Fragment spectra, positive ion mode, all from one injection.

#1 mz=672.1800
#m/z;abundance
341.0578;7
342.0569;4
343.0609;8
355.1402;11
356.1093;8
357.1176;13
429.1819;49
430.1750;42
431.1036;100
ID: Likely siloxane background ion. A better scan would help confirm this. Retention time: 1272 s.

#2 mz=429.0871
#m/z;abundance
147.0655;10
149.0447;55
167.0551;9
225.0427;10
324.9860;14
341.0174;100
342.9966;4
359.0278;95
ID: Likely siloxane background ion. Retention time: 1554 s.

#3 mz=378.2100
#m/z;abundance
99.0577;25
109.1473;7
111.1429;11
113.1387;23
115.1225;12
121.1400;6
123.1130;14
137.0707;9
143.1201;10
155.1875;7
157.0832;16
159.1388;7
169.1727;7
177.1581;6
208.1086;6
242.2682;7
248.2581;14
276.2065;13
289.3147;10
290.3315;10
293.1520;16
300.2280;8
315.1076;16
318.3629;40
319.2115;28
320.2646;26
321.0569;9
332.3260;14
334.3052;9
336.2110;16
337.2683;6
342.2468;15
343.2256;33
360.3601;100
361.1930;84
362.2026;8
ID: Small ions: 159.1388 C9H19O2+, 115.1225 C6H15N2+. No formula scored well. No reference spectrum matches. Retention time: 1757 s.

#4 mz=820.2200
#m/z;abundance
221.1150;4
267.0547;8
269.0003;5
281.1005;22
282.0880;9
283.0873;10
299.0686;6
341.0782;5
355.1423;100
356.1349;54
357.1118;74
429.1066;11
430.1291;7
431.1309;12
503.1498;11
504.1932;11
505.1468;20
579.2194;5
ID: Likely siloxane background ion. A better scan would help confirm this. Retention time: 1393 s.

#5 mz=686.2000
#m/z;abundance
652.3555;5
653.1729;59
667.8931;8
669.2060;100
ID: Likely siloxane background ion. A better scan would help confirm this. Retention time: 1244 s.

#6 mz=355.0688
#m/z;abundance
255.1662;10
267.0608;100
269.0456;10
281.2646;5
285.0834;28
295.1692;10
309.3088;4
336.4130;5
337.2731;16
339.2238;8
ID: Likely siloxane background ion. A better scan would help confirm this. Retention time: 1577 s.

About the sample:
Acquired on: LTQ Velos ETD
Sample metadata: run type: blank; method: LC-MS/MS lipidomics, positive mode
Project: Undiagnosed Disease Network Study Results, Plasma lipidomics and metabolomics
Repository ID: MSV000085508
